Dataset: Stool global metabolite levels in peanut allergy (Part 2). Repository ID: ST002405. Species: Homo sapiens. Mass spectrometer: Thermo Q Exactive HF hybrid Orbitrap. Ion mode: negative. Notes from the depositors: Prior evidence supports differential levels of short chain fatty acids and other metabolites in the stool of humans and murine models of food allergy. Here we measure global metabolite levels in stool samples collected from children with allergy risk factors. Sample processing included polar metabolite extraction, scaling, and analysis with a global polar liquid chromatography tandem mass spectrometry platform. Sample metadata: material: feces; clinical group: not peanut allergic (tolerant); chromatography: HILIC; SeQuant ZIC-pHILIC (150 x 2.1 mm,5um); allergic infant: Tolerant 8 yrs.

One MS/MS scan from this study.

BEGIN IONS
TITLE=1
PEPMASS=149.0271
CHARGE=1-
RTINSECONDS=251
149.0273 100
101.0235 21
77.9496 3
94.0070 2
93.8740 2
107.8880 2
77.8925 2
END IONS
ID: Precursor loses CH4S to 101.0235. Tentative formulas, best first: C5H9O3S- (38% of fragment height).
